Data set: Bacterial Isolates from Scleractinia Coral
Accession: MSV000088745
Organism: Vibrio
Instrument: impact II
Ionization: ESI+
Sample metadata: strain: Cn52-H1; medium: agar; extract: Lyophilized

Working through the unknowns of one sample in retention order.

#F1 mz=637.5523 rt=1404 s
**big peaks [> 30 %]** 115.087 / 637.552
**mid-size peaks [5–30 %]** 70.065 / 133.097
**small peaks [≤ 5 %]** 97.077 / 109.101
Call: Likely formula C38H72N2O5 ([M+H]+, ion C38H73N2O5+). Likely class: Carboxylic acids and derivatives.
Possible structures for C38H72N2O5 [M+H]+ (probability): CCCCCCCCC=CCCCCCCCC(=O)OC(CCCCCCC)CCCCCCC(=O)NC(CCCN)C(=O)O, p=12%; CCCCCCC=CCCCCCCCC(=O)OC(CCCCCCCC)CCCCCCCC(=O)NC(CCCN)C(=O)O, p=4%; CCCCCCCCC=CCCCCCCCC(=O)OC(CCCCCCCCCCCC)CC(=O)NC(CCCN)C(=O)O (in silico), p=4%; CCCCCCCCC=CCCCCCCCCCC(=O)OC(CCCCCC)CCCCCC(=O)NC(CCCN)C(=O)O, p=3%; not listed, p=77%
Peaks: m/z 637.552 C38H73N2O5+ (precursor); m/z 133.097 C5H13N2O2+; m/z 115.087 C5H11N2O+; m/z 70.065 C4H8N+

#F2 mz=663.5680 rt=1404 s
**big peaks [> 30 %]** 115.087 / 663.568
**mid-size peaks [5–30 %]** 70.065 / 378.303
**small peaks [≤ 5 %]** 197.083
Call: [M+H]+ of C40H74N2O5; a weak lead is CCCCCC=CCC=CCCCCCCCC(=O)OC(CCCCCCCC)CCCCCCCC(=O)NC(CCCN)C(=O)O or something close to it.
Possible structures for C40H74N2O5 [M+H]+ (probability): CCCCCC=CCC=CCCCCCCCC(=O)OC(CCCCCCCC)CCCCCCCC(=O)NC(CCCN)C(=O)O, p=11%; Cepaciamide A, CCCCCCCCCCCCCC(CC(=O)NC1CCCNC1=O)OC(=O)C(O)CCC1CC1CCCCCCCCCCCC, p=10%; CCCCCC=CCC=CCCCCCCCCCCCC(=O)OC(CCCCCC)CCCCCC(=O)NC(CCCN)C(=O)O, p=9%; CCCCCCC=CCC=CCCCCCCCC(=O)OC(CCCCCCCC)CCCCCCC(=O)NC(CCCN)C(=O)O, p=7%; CCCCCCCCCCCCCC(CC(=O)NC1CCCNC1=O)OC(=O)C(O)CCCCCCCCC1CC1CCCCCC, p=7%; not listed, p=56%
Peaks: m/z 663.568 C40H75N2O5+ (precursor); m/z 115.087 C5H11N2O+; m/z 70.065 C4H8N+

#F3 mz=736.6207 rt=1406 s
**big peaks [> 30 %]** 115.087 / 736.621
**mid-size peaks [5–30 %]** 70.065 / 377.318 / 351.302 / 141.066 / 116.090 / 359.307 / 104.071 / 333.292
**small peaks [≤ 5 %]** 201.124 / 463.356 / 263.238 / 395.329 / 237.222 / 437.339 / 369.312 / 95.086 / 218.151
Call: Fragments with one fitting formula: 141.066 C6H9N2O2+, 115.087 C5H11N2O+, 104.071 C4H10NO2+, 70.065 C4H8N+.

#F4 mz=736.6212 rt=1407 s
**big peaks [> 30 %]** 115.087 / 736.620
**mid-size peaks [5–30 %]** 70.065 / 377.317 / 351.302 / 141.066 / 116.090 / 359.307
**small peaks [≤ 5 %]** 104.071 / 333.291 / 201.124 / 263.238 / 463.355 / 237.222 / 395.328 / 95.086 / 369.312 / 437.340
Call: Fragments with one fitting formula: 141.066 C6H9N2O2+, 115.087 C5H11N2O+, 70.065 C4H8N+.

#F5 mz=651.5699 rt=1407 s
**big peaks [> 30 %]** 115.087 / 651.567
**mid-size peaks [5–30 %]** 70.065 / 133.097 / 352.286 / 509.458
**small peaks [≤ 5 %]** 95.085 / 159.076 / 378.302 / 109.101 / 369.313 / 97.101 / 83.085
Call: [M+H]+ of C39H74N2O5; a weak lead is CCCCCCCCC=CCCCCCCCCCCCC(=O)OC(CCCCC)CCCCCC(=O)NC(CCCN)C(=O)O or something close to it. Likely class: Carboxylic acids and derivatives.
Peaks: m/z 651.567 C39H75N2O5+ (precursor); m/z 509.458 C32H61O4+; m/z 133.097 C5H13N2O2+; m/z 115.087 C5H11N2O+; m/z 70.065 C4H8N+

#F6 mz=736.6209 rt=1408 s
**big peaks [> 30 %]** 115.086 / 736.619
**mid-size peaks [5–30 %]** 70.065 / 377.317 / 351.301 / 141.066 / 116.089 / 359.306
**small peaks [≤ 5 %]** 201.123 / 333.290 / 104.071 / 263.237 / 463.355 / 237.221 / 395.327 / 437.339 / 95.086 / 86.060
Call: Fragments with one fitting formula: 141.066 C6H9N2O2+, 115.086 C5H11N2O+, 70.065 C4H8N+. Ranked ion formulas (unconfirmed): C43H82N3O6+ (95% of fragment height).

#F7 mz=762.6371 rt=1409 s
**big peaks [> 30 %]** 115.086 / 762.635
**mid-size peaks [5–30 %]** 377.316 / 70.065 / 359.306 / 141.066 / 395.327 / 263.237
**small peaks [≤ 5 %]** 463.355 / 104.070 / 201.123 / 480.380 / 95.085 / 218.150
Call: Fragments with one fitting formula: 141.066 C6H9N2O2+, 115.086 C5H11N2O+, 70.065 C4H8N+.

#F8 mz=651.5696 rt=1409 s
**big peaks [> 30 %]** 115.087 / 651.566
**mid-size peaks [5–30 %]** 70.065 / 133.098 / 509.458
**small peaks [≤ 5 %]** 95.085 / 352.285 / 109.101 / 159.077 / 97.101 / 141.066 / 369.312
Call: [M+H]+ of C39H74N2O5; a weak lead is CCCCCCCCC=CCCCCCCCCCCCC(=O)OC(CCCCC)CCCCCC(=O)NC(CCCN)C(=O)O or something close to it. Likely class: Carboxylic acids and derivatives.
Peaks: m/z 651.566 C39H75N2O5+ (precursor); m/z 509.458 C32H61O4+; m/z 352.285 C21H38NO3+; m/z 133.098 C5H13N2O2+; m/z 115.087 C5H11N2O+; m/z 95.085 C7H11+; m/z 70.065 C4H8N+
